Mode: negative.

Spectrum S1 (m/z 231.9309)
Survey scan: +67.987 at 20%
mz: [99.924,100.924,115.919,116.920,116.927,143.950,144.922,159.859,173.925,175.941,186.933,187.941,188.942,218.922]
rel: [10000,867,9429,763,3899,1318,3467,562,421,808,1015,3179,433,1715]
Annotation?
Likely inorganic or metal-containing ion. Confidence 0.80. It comes off at 37.2 min. CE 30.

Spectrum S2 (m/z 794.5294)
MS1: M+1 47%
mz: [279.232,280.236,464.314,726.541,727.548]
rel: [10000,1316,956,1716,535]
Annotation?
Ion formula probably C42H78NNaO9P-. This ion alone may not settle the call. It comes off at 36.9 min. CE 30.

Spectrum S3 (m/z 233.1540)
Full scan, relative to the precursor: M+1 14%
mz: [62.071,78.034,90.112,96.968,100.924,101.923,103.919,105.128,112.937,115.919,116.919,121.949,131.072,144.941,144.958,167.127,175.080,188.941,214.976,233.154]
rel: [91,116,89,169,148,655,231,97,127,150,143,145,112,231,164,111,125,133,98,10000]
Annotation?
Likely inorganic or metal-containing ion. A better scan would help confirm this. Confidence 0.78. It comes off at 36.8 min. CE 30.

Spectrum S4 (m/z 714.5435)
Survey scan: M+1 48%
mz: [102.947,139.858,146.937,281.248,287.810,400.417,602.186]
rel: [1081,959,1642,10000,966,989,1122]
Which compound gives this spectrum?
Ion formula probably C40H77NO7P-. A better scan would help confirm this. It comes off at 37.1 min. CE 30.

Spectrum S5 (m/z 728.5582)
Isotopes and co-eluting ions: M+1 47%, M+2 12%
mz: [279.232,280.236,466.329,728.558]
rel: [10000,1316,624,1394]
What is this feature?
Ion formula C41H79NO7P-; adduct and structure open. A better scan would help confirm this. It comes off at 37.2 min. CE 30.

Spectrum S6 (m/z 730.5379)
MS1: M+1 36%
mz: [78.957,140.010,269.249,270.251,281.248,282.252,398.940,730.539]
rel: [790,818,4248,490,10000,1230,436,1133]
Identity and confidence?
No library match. Ranked ion formulas (unconfirmed): C42H72N3O7- (score 0.18, explains 52%). It comes off at 36.2 min. CE 30.

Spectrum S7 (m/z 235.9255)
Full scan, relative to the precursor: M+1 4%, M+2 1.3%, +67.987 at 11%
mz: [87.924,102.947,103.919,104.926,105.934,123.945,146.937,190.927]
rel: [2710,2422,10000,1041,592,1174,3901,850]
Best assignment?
Likely inorganic or metal-containing ion. Confidence 0.80. It comes off at 36.4 min. CE 30.

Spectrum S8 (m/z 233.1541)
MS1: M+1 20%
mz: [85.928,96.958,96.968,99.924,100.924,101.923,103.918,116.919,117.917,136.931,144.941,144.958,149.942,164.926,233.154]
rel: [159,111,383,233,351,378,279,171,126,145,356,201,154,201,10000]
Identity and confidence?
Likely inorganic or metal-containing ion. Confidence 0.80. It comes off at 36.2 min. CE 30.

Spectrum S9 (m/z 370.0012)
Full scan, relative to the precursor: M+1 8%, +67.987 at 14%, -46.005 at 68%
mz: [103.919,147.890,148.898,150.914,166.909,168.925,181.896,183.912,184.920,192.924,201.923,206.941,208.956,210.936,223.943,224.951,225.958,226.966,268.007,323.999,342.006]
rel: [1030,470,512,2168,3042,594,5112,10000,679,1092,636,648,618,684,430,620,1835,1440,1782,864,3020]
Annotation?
Likely inorganic or metal-containing ion. Confidence 0.80. It comes off at 36.8 min. CE 30.

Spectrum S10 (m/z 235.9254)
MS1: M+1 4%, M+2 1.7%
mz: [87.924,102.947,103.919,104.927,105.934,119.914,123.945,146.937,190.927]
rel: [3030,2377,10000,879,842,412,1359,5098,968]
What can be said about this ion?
Likely inorganic or metal-containing ion. Confidence 0.80. It comes off at 37.0 min. CE 30.

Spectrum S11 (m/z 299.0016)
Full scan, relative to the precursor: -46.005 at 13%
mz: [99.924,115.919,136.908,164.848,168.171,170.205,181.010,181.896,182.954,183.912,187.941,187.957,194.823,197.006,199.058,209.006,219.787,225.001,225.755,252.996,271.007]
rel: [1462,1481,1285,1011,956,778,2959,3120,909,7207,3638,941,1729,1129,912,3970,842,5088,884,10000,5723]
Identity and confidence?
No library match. No formula scored well. Mass differences fit CO to 271.007, CH2O2 to 252.996, C2H2O3 to 225.001. It comes off at 36.4 min. CE 30.

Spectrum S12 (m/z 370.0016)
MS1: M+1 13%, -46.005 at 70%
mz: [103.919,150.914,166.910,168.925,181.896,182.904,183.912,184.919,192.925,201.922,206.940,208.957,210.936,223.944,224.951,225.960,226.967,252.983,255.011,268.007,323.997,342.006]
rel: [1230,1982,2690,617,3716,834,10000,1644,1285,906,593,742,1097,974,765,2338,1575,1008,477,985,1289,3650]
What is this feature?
Likely inorganic or metal-containing ion. Confidence 0.80. It comes off at 36.5 min. CE 30.

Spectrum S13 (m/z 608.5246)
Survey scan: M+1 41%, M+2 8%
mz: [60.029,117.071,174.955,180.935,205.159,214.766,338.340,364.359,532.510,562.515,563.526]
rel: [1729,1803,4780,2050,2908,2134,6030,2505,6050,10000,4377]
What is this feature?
Likely inorganic or metal-containing ion. Confidence 0.65. It comes off at 36.4 min. CE 30.

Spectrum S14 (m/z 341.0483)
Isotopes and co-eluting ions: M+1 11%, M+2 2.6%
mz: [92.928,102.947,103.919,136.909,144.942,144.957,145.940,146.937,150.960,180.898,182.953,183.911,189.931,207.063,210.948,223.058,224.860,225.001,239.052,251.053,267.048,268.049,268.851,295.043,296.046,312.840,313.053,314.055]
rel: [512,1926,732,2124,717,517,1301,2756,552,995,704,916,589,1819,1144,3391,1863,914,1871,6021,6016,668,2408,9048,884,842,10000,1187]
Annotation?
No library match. Ranked ion formulas (unconfirmed): C9H13N2O12- (score 0.34, explains 53%). Mass differences fit CO to 313.053, CH2O2 to 295.043, C2H2O3 to 267.048. It comes off at 36.2 min. CE 30.

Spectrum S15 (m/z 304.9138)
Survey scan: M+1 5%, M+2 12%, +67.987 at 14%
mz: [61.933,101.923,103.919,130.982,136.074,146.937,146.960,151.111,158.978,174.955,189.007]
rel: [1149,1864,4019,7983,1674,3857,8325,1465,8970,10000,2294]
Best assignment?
Likely inorganic or metal-containing ion. Confidence 0.80. It comes off at 36.3 min. CE 30.

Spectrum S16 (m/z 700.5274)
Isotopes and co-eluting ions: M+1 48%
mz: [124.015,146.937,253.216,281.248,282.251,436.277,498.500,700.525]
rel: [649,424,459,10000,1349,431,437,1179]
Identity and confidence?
Ion formula probably C39H75NO7P-. A better scan would help confirm this. It comes off at 36.3 min. CE 30.

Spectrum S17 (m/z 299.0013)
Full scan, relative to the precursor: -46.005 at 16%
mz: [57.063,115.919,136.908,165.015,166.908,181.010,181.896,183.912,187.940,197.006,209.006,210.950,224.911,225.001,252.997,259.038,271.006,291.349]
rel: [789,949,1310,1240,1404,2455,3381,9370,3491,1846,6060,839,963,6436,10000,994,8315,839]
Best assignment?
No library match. No formula scored well. Mass differences fit CO to 271.006, CH2O2 to 252.997, C2H2O3 to 225.001. It comes off at 37.2 min. CE 30.

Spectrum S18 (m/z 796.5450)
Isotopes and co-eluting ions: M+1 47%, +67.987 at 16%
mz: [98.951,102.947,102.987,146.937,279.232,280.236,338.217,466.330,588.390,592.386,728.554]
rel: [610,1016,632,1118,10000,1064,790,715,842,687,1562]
label: [null,null,null,null,"C16H32NaO2-",null,null,null,null,null,null]
Identity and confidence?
Ion formula probably C42H80NNaO9P-. It comes off at 37.2 min. CE 30.

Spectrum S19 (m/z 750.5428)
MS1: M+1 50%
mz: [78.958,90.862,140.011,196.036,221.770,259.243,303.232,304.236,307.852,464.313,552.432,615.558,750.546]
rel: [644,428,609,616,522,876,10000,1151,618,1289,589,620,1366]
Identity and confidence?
Ion formula C43H77NO7P-; adduct and structure open. A better scan would help confirm this. It comes off at 36.7 min. CE 30.

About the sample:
Source given for the study: Reticulitermes speratus
Instrument: Q Exactive
Run details: organism: Reticulitermes speratus; isolate: WMC_MT548; tissue: Worker midgut content
Repository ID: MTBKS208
